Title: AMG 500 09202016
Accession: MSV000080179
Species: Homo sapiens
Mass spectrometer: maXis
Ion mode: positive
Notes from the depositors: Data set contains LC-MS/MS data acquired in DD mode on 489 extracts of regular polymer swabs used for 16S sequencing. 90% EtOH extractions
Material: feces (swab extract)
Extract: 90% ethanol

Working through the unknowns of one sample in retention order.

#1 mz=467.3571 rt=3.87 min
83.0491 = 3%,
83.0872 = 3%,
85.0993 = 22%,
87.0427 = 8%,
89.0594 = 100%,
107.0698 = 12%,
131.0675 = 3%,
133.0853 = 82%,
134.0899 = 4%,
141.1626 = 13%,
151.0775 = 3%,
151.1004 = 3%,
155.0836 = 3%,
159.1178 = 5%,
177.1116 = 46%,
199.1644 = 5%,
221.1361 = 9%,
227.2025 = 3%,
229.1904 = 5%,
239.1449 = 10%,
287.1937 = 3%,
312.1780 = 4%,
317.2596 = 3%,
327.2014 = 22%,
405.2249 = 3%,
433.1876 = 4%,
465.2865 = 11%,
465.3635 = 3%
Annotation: Ion formula probably C24H51O8+. A better scan would help confirm this. (p = 0.81).
Structure candidates for C24H50O8 [M+H]+, most likely first: 0.22 CCCCCCCCCCOCCOCCOCCOCCOCCOCCOCCO; 0.10 OCCOCCOCCOCCCCCCCCCCCCOCCOCCOCCO; 0.04 CCCCCCCCCCC(O)COCCOCCOCCOCCOCCOCCO; 0.64 other
Fragment ions: 327.2014 C14H31O8+; 177.1116 C8H17O4+; 141.1626 C10H21+; 133.0853 C6H13O3+; 107.0698 C4H11O3+; 89.0594 C4H9O2+

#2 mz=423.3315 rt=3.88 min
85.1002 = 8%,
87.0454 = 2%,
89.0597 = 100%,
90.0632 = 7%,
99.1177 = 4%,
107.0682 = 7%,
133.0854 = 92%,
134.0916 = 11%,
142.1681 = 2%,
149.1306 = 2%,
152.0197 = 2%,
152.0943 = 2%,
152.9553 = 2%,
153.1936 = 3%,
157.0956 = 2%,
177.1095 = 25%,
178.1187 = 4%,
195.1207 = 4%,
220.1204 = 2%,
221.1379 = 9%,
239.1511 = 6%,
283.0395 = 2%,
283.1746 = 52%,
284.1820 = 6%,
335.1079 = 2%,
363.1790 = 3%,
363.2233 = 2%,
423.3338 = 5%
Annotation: [M+H]+ of C22H46O7; a weak lead is CCCCCCCCCCOCCOCCOCCOCCOCCOCCO or something close to it. Class: Organooxygen compounds. (p = 0.61).
Structure candidates for C22H46O7 [M+H]+, most likely first: 0.61 CCCCCCCCCCOCCOCCOCCOCCOCCOCCO; 0.05 CCCCCC(CCC)COCCOCCOCCOCCOCCOCCO; 0.34 other
Fragment ions: 423.3338 C22H47O7+ precursor; 283.1746 C12H27O7+; 221.1379 C10H21O5+; 133.0854 C6H13O3+; 89.0597 C4H9O2+; 85.1002 C6H13+

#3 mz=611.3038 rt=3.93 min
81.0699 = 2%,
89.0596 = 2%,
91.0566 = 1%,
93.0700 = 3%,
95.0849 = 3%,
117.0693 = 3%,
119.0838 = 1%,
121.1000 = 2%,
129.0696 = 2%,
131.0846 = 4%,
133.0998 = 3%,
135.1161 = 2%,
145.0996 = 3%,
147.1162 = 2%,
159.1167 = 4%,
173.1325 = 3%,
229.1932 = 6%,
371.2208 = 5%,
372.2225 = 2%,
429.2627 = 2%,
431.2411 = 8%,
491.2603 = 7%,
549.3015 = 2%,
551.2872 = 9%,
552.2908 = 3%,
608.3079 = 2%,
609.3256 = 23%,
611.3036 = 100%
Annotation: Mass differences fit C6H12O6 to 431.2411. Low-mass fragments fit 173.1325 C13H17+, 159.1167 C12H15+, 147.1162 C11H15+, 135.1161 C10H15+, 131.0846 C10H11+, 129.0696 C10H9+, 117.0693 C9H9+, 95.0849 C7H11+, 93.0700 C7H9+, 89.0596 C4H9O2+, 81.0699 C6H9+. Formula: undetermined. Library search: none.

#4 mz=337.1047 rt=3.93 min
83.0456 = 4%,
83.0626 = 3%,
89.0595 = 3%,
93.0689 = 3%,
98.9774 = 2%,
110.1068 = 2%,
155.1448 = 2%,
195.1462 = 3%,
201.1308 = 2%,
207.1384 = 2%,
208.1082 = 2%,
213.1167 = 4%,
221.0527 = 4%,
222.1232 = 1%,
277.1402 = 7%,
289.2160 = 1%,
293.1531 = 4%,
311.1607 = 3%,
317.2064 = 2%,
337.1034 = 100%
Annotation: Ion formula probably C18H18NaO5+. A better scan would help confirm this.

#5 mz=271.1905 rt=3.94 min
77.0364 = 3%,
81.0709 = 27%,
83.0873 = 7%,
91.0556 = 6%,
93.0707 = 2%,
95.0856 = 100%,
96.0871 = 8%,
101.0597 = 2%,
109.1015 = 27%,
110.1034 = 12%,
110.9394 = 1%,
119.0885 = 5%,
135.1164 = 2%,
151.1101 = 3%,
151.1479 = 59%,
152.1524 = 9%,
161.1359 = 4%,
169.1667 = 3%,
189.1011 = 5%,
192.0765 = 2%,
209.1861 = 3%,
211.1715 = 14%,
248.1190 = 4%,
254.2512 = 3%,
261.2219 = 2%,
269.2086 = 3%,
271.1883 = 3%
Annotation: Likely formula C15H26O4 ([M+H]+, ion C15H27O4+). A better scan would help confirm this. (p = 0.88).
Fragment ions: 271.1883 C15H27O4+ precursor; 151.1479 C11H19+; 109.1015 C8H13+; 95.0856 C7H11+

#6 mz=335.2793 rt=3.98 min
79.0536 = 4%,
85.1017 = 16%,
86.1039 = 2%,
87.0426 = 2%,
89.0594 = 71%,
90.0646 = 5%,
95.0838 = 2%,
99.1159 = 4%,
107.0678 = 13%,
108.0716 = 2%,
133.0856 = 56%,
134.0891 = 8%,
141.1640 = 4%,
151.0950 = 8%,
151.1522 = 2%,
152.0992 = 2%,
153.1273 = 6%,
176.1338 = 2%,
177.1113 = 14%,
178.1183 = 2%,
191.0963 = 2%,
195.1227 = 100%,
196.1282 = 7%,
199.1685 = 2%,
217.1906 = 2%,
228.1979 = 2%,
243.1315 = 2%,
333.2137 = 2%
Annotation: [M+H]+ of C18H38O5; a weak lead is 2-[2-[2-(2-decoxyethoxy)ethoxy]ethoxy]ethanol, CCCCCCCCCCOCCOCCOCCOCCO or something close to it. Class: Organooxygen compounds. (p = 0.55).
Structure candidates for C18H38O5 [M+H]+, most likely first: 0.55 2-[2-[2-(2-decoxyethoxy)ethoxy]ethoxy]ethanol, CCCCCCCCCCOCCOCCOCCOCCO; 0.06 2-[2-[2-[2-(3-methylnonoxy)ethoxy]ethoxy]ethoxy]ethanol, CCCCCCC(C)CCOCCOCCOCCOCCO; 0.03 2-[2-[2-[2-(2-methylnonoxy)ethoxy]ethoxy]ethoxy]ethanol, CCCCCCCC(C)COCCOCCOCCOCCO; 0.36 other
Fragment ions: 195.1227 C8H19O5+; 153.1273 C10H17O+; 141.1640 C10H21+; 99.1159 C7H15+; 85.1017 C6H13+; 79.0536 C6H7+

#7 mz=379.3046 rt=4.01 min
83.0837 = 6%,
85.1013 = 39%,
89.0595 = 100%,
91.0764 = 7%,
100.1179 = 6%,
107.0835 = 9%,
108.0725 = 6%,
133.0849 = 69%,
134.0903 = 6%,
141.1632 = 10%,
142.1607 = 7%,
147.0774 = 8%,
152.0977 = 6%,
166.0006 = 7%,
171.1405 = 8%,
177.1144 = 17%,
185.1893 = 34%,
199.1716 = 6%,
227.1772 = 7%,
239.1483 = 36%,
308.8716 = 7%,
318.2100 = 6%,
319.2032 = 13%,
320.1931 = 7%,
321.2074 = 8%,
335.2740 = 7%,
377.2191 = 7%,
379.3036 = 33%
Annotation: Likely formula C20H42O6 ([M+H]+, ion C20H43O6+). Class: Organooxygen compounds. (p = 0.81).
Structure candidates for C20H42O6 [M+H]+, most likely first: 0.39 2-[2-[2-[2-(2-decoxyethoxy)ethoxy]ethoxy]ethoxy]ethanol, CCCCCCCCCCOCCOCCOCCOCCOCCO; 0.09 CC(C)CCCCCCCOCCOCCOCCOCCOCCO; 0.06 CCCCCCC(C)CCOCCOCCOCCOCCOCCO; 0.05 CCCC(C)CCCCCOCCOCCOCCOCCOCCO; 0.04 CCC(CC)CCCCCOCCOCCOCCOCCOCCO; 0.37 other
Fragment ions: 379.3036 C20H43O6+ precursor; 239.1483 C10H23O6+; 185.1893 C12H25O+; 141.1632 C10H21+; 133.0849 C6H13O3+; 89.0595 C4H9O2+; 85.1013 C6H13+

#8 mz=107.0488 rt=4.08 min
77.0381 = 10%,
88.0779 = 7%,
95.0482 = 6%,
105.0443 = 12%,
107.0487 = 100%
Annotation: The ion is C7H7O+.

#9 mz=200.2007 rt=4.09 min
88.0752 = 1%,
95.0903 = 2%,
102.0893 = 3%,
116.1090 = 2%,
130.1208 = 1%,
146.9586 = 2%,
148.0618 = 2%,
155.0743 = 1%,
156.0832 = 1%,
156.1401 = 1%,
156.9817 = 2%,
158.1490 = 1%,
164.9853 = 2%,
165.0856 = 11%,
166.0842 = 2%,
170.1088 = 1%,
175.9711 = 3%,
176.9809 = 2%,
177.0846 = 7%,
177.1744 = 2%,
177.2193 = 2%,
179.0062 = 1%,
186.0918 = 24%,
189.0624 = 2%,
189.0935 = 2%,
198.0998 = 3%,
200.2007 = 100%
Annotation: The ion is C12H26NO+.

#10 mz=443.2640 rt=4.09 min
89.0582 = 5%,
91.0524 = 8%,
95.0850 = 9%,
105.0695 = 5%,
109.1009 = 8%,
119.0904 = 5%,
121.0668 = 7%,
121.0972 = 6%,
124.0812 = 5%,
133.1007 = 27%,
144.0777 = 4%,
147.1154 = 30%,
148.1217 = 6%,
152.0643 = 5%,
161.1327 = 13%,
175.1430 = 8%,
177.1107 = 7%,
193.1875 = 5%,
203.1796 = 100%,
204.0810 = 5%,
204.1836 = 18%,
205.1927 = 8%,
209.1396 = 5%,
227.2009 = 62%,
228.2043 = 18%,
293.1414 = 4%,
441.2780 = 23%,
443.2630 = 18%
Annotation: Ion formula probably C23H39O8+. Class: Prenol lipids. (p = 0.80).
Fragment ions: 443.2630 C23H39O8+ precursor; 227.2009 C14H27O2+; 203.1796 C15H23+; 177.1107 C8H17O4+; 161.1327 C12H17+; 133.1007 C10H13+; 109.1009 C8H13+; 105.0695 C8H9+; 95.0850 C7H11+

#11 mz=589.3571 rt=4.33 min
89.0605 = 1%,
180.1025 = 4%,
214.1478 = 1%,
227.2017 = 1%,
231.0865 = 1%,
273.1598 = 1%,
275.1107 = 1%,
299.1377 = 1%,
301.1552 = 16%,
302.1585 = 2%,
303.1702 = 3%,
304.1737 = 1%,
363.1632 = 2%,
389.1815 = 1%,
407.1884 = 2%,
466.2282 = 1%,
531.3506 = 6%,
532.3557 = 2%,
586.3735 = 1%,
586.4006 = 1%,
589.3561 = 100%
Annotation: Ion formula probably C28H54NaO11+. A better scan would help confirm this. (p = 0.52).
Structure candidates for C28H54O11 [M+Na]+, most likely first: 0.32 CCCCCCCCCCCC(=O)OCCOCCOCCOCCOCCOCCOCCOCC(=O)O; 0.68 other

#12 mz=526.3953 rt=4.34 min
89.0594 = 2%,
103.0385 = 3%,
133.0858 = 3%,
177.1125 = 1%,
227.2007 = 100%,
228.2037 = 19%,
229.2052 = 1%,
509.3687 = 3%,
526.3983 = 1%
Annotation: Likely CCCCCCCCCCCC(=O)OCCOCCOCCOCCOCCOCCOCCO or a close isomer (C26H52O9, [M+NH4]+). Class: Fatty Acyls. (p = 0.73).
Structure candidates for C26H52O9 [M+NH4]+, most likely first: 0.73 CCCCCCCCCCCC(=O)OCCOCCOCCOCCOCCOCCOCCO; 0.27 other
Fragment ions: 526.3983 C26H56NO9+ precursor; 227.2007 C14H27O2+

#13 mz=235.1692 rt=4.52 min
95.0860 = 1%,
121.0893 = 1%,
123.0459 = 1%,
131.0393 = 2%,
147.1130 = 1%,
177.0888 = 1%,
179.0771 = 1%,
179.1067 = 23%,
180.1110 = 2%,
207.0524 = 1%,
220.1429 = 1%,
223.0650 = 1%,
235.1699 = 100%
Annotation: Likely 3,5-Ditert-butyl-4-hydroxybenzaldehyde, CC(C)(C)c1cc(C=O)cc(C(C)(C)C)c1O (C15H22O2, [M+H]+). A better scan would help confirm this. (p = 0.74).
Structure candidates for C15H22O2 [M+H]+, most likely first: 0.74 3,5-Ditert-butyl-4-hydroxybenzaldehyde, CC(C)(C)c1cc(C=O)cc(C(C)(C)C)c1O; 0.11 3,5-Di-tert-butylsalicylaldehyde, CC(C)(C)c1cc(C=O)c(O)c(C(C)(C)C)c1; 0.15 other
Fragment ions: 235.1699 C15H23O2+ precursor; 179.1067 C11H15O2+; 95.0860 C7H11+

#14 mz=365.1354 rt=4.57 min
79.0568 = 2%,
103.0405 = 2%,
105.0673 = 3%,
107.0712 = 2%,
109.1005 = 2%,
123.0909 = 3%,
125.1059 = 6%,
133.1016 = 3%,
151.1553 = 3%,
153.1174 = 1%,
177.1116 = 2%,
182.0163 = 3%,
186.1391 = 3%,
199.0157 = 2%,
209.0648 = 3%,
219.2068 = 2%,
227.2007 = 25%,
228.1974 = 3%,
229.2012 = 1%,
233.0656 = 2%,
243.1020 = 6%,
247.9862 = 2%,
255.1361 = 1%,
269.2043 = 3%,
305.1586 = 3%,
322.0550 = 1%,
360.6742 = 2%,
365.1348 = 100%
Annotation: The ion is C20H22NaO5+. This ion alone may not settle the call.

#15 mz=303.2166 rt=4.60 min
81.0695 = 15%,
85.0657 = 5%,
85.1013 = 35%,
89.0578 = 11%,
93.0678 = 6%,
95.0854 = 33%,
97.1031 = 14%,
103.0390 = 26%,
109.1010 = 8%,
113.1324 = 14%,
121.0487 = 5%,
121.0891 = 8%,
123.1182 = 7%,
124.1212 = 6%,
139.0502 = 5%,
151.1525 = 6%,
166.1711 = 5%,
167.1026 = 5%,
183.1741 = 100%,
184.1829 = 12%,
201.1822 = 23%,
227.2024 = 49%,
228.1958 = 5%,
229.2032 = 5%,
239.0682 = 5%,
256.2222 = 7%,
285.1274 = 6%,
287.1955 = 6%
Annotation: Ion formula probably C16H31O5+. A better scan would help confirm this. (p = 0.88).
Fragment ions: 183.1741 C12H23O+; 121.0487 C4H9O4+; 113.1324 C8H17+; 109.1010 C8H13+; 103.0390 C4H7O3+; 95.0854 C7H11+; 85.1013 C6H13+; 81.0695 C6H9+

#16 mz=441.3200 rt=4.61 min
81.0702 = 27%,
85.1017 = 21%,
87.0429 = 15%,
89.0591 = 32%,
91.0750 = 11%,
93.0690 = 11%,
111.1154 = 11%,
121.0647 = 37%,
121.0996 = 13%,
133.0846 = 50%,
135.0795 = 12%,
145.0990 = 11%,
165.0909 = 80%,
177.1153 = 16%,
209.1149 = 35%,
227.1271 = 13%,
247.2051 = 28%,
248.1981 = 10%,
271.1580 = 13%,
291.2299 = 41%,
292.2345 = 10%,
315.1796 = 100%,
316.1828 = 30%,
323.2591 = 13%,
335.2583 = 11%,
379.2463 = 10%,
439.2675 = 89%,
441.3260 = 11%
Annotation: [M+H]+ of C25H44O6; a weak lead is CCCCCCC(C)(C)c1ccc(OCCOCCOCCOCCOCCO)cc1 or something close to it. (p = 0.50).
Structure candidates for C25H44O6 [M+H]+, most likely first: 0.21 CCCCCCC(C)(C)c1ccc(OCCOCCOCCOCCOCCO)cc1; 0.12 CCCCCCCCCc1ccc(OCCOCCOCCOCCOCCO)cc1; 0.67 other
Fragment ions: 379.2463 C22H35O5+; 335.2583 C21H35O3+; 315.1796 C16H27O6+; 291.2299 C19H31O2+; 247.2051 C17H27O+; 227.1271 C12H19O4+; 165.0909 C10H13O2+; 135.0795 C9H11O+; 121.0647 C8H9O+; 93.0690 C7H9+; 91.0750 C4H11O2+; 87.0429 C4H7O2+; 85.1017 C6H13+; 81.0702 C6H9+

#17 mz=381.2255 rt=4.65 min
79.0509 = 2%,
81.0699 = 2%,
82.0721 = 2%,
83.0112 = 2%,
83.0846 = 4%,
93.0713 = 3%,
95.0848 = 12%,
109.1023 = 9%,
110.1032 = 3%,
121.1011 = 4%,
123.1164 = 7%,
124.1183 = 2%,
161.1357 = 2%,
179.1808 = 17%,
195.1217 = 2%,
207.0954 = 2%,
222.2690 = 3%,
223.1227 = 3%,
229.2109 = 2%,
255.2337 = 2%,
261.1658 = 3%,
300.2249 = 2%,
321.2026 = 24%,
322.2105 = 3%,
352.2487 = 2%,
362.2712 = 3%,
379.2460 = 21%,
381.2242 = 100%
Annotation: The ion is C19H34NaO6+. A better scan would help confirm this.

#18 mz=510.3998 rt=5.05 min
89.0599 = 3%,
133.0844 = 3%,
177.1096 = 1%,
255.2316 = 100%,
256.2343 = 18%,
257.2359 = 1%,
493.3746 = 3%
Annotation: [M+NH4]+ of C26H52O8; a weak lead is CCCCCCCCCCCCCC(=O)OCCOCCOCCOCCOCCOCCO or something close to it. Class: Fatty Acyls. (p = 0.60).
Structure candidates for C26H52O8 [M+NH4]+, most likely first: 0.60 CCCCCCCCCCCCCC(=O)OCCOCCOCCOCCOCCOCCO; 0.40 other
Fragment ions: 255.2316 C16H31O2+

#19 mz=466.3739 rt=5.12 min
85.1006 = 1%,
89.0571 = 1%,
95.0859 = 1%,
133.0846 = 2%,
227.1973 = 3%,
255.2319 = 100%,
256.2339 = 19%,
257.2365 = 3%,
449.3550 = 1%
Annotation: [M+NH4]+ of C24H48O7; a weak lead is CCCCCCCCCCCCCC(=O)OCCOCCOCCOCCOCCO or something close to it. Class: Fatty Acyls. (p = 0.67).
Structure candidates for C24H48O7 [M+NH4]+, most likely first: 0.67 CCCCCCCCCCCCCC(=O)OCCOCCOCCOCCOCCO; 0.33 other
Fragment ions: 255.2319 C16H31O2+
